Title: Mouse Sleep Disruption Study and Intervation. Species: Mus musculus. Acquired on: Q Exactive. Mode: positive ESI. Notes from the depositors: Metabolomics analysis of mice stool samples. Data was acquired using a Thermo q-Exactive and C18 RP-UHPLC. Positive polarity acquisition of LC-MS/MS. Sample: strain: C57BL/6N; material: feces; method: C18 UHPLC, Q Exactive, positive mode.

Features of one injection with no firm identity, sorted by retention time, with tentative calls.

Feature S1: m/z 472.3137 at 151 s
[86.097 (100)[C5H12N+]  72.081 (32)[C4H10N+]  70.065 (21)[C4H8N+]  243.133 (16)[C11H19N2O4+]  242.150 (13)[C11H20N3O3+]  215.139 (10)[C10H19N2O3+]  229.119 (9)[C10H17N2O4+]  231.171 (8)[C11H23N2O3+]  185.165 (8)[C10H21N2O+]  229.154 (7)[C11H21N2O3+]  120.081 (7)  197.129 (7)[C10H17N2O2+]  201.123 (6)[C9H17N2O3+]  132.102 (6)[C6H14NO2+]  245.186 (5)[C12H25N2O3+]  116.071 (5)[C5H10NO2+]  84.045 (5)[C4H6NO+]  157.108 (5)[C6H13N4O+]  129.102 (5)[C6H13N2O+]  102.055 (4)[C4H8NO2+]  84.081 (4)[C5H10N+]  255.101 (4)[C16H15O3+]]
What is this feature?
Ion C22H42N5O6+, likely [M+H]+ of C22H41N5O6; structure open. A better scan would help confirm this. (p = 0.78)

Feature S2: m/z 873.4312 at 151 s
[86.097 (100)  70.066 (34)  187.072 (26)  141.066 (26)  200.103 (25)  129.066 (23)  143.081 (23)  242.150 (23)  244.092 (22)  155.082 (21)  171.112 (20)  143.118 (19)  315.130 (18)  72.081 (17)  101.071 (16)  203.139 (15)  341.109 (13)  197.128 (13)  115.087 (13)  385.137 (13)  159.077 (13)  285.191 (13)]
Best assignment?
By mass alone: 115.087 C5H11N2O+, 101.071 C4H9N2O+, 86.097 C5H12N+, 72.081 C4H10N+, 70.066 C4H8N+. Commonly read as 86.097 (leucine or isoleucine immonium), 70.066 (proline immonium), though other structures fit.

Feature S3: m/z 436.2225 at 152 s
[436.223 (100)[C25H30N3O4+ (precursor)]  86.097 (87)[C5H12N+]  348.123 (66)[C21H18NO4+ loss of C4H12N2]  72.081 (49)[C4H10N+]  120.081 (38)  419.196 (35)[C25H27N2O4+ loss of NH3]  70.066 (32)[C4H8N+]  291.063 (22)  116.071 (19)[C5H10NO2+]  349.127 (15)  324.189 (15)  110.071 (14)[C5H8N3+]  84.081 (14)[C5H10N+]  265.086 (11)[C17H13O3+]  290.081 (9)[C18H12NO3+]  132.102 (9)[C6H14NO2+]  420.200 (9)  145.028 (9)[C9H5O2+]  146.036 (8)  203.094 (8)  320.127 (8)[C20H18NO3+]  104.053 (7)]
Identity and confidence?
Ion C25H30N3O4+, likely [M+H]+ of C25H29N3O4; structure open. (p = 0.87).
Chance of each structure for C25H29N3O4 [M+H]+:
Cadabicine, O=C1C=Cc2ccc(O)c(c2)Oc2ccc(cc2)C=CC(=O)NCCCNCCCCN1 22%
O=C1C=Cc2ccc(cc2)Oc2cc(ccc2O)C=CC(=O)NCCCNCCCCN1 (in silico) 6%
none of these 72%

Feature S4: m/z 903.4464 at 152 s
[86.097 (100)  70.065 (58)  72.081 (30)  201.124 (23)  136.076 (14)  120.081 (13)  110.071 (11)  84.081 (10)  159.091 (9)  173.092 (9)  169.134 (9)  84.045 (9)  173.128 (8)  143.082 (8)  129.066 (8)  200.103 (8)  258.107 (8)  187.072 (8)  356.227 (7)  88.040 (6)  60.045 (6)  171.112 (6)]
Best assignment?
By mass alone: 159.091 C10H11N2+, 88.040 C3H6NO2+, 86.097 C5H12N+, 84.081 C5H10N+, 84.045 C4H6NO+, 72.081 C4H10N+, 70.065 C4H8N+, 60.045 C2H6NO+. Commonly read as 86.097 (leucine or isoleucine immonium), 70.065 (proline immonium), though other structures fit.

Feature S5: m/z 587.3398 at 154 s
[86.097 (100)[C5H12N+]  70.065 (32)[C4H8N+]  72.081 (29)[C4H10N+]  244.093 (22)[C9H14N3O5+]  120.081 (11)  173.056 (10)  215.139 (9)[C10H19N2O3+]  357.178 (9)[C15H25N4O6+]  201.123 (9)[C9H17N2O3+]  110.071 (8)[C5H8N3+]  129.102 (8)[C6H13N2O+]  84.045 (8)[C4H6NO+]  102.055 (7)[C4H8NO2+]  136.076 (7)[C8H10NO+]  74.060 (6)[C3H8NO+]  143.118 (6)[C7H15N2O+]  242.150 (6)[C11H20N3O3+]  173.128 (5)[C8H17N2O2+]  199.180 (5)[C11H23N2O+]  132.102 (5)[C6H14NO2+]  213.087 (5)  185.128 (5)[C9H17N2O2+]]
What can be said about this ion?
Ion C26H47N6O9+, likely [M+H]+ of C26H46N6O9; structure open. (p = 0.71)

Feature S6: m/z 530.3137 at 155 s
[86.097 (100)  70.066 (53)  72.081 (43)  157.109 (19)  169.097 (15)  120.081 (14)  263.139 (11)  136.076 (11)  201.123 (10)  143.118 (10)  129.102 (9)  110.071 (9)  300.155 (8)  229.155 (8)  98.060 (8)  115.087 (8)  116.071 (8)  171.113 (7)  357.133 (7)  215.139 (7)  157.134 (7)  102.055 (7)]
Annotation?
By mass alone: 116.071 C5H10NO2+, 115.087 C5H11N2O+, 102.055 C4H8NO2+, 86.097 C5H12N+, 72.081 C4H10N+, 70.066 C4H8N+. Commonly read as 86.097 (leucine or isoleucine immonium), 70.066 (proline immonium), though other structures fit.

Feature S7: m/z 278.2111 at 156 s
[278.211 (100)[C17H28NO2+ (precursor)]  91.054 (56)[C7H7+]  186.149 (28)[C10H20NO2+ loss of C7H8]  58.066 (13)[C3H8N+]  204.044 (6)  149.024 (4)  86.097 (4)[C5H12N+]  92.058 (4)  120.081 (3)  124.087 (3)  187.153 (3)  156.012 (2)  70.066 (2)  197.117 (2)]
What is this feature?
Ion C17H28NO2+, likely [M]+ of C17H28NO2; structure open. (p = 0.87).
Chance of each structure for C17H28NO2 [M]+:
C[N+](C)(CCCCCCCC(=O)O)Cc1ccccc1 (in silico) 24%
none of these 76%

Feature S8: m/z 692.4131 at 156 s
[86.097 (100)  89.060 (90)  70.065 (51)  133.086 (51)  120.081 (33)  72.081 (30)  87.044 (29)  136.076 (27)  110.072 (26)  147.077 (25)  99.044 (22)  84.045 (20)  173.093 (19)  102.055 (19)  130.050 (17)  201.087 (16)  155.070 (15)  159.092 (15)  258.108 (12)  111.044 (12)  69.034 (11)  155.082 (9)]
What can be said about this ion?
By mass alone: 130.050 C5H8NO3+, 102.055 C4H8NO2+, 89.060 C4H9O2+, 87.044 C4H7O2+, 86.097 C5H12N+, 84.045 C4H6NO+, 72.081 C4H10N+, 70.065 C4H8N+. Commonly read as 89.060 (polyethylene glycol unit), 86.097 (leucine or isoleucine immonium), 84.045 (glutamate or glutamine fragment), though other structures fit.

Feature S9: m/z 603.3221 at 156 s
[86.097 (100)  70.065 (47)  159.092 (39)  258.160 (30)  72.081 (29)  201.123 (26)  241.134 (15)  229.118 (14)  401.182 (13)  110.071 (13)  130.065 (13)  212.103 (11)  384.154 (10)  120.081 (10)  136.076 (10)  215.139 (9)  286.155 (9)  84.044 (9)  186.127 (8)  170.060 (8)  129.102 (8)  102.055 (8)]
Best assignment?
By mass alone: 130.065 C9H8N+, 102.055 C4H8NO2+, 86.097 C5H12N+, 84.044 C4H6NO+, 72.081 C4H10N+, 70.065 C4H8N+. Commonly read as 86.097 (leucine or isoleucine immonium), 70.065 (proline immonium), though other structures fit.

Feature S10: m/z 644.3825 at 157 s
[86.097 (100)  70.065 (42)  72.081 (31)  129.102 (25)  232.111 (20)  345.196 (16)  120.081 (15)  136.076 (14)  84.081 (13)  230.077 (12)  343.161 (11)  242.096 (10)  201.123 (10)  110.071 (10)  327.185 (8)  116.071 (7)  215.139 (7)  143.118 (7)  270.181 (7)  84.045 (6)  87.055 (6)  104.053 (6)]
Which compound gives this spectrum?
By mass alone: 116.071 C5H10NO2+, 87.055 C3H7N2O+, 86.097 C5H12N+, 84.081 C5H10N+, 84.045 C4H6NO+, 72.081 C4H10N+, 70.065 C4H8N+. Commonly read as 86.097 (leucine or isoleucine immonium), 70.065 (proline immonium), though other structures fit.

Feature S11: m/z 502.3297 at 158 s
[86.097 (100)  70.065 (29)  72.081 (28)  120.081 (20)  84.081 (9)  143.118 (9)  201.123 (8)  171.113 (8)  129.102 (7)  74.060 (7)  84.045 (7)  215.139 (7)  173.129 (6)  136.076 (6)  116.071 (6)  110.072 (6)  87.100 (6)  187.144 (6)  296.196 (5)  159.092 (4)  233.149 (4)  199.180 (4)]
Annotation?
By mass alone: 116.071 C5H10NO2+, 86.097 C5H12N+, 84.081 C5H10N+, 84.045 C4H6NO+, 74.060 C3H8NO+, 72.081 C4H10N+, 70.065 C4H8N+. Commonly read as 86.097 (leucine or isoleucine immonium), 70.065 (proline immonium), though other structures fit.

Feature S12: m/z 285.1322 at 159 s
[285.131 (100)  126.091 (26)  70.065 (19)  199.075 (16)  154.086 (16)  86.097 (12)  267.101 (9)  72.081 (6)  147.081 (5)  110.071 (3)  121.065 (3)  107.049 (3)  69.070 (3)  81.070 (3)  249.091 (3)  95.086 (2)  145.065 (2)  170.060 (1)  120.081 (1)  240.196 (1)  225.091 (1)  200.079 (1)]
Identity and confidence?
By mass alone: 95.086 C7H11+, 86.097 C5H12N+, 81.070 C6H9+, 72.081 C4H10N+, 70.065 C4H8N+, 69.070 C5H9+. Commonly read as 86.097 (leucine or isoleucine immonium), 70.065 (proline immonium), though other structures fit. Tentative formulas, best first: C15H17N4O2+ (score 0.38, explains 97%).

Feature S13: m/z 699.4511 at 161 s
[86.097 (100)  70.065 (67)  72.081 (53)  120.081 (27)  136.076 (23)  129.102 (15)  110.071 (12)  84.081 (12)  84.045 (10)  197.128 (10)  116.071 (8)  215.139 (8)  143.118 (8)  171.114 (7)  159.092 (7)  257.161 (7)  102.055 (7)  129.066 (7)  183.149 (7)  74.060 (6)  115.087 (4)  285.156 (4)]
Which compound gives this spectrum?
By mass alone: 116.071 C5H10NO2+, 102.055 C4H8NO2+, 86.097 C5H12N+, 84.081 C5H10N+, 84.045 C4H6NO+, 74.060 C3H8NO+, 72.081 C4H10N+, 70.065 C4H8N+. Commonly read as 86.097 (leucine or isoleucine immonium), 70.065 (proline immonium), though other structures fit.

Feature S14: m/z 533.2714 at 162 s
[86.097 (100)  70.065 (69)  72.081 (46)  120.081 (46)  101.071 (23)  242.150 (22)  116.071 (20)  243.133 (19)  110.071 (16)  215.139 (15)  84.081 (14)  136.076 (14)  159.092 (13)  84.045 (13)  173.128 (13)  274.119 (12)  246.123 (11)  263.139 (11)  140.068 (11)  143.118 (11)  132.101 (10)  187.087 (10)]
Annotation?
By mass alone: 116.071 C5H10NO2+, 101.071 C4H9N2O+, 86.097 C5H12N+, 84.081 C5H10N+, 84.045 C4H6NO+, 72.081 C4H10N+, 70.065 C4H8N+. Commonly read as 86.097 (leucine or isoleucine immonium), 70.065 (proline immonium), though other structures fit.

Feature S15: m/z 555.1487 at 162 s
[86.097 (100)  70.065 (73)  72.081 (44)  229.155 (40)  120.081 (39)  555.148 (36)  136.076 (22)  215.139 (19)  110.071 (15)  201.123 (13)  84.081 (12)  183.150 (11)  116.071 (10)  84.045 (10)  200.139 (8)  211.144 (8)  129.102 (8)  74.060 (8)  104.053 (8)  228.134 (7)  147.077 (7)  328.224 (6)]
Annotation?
By mass alone: 116.071 C5H10NO2+, 86.097 C5H12N+, 84.081 C5H10N+, 84.045 C4H6NO+, 74.060 C3H8NO+, 72.081 C4H10N+, 70.065 C4H8N+. Commonly read as 86.097 (leucine or isoleucine immonium), 70.065 (proline immonium), though other structures fit.
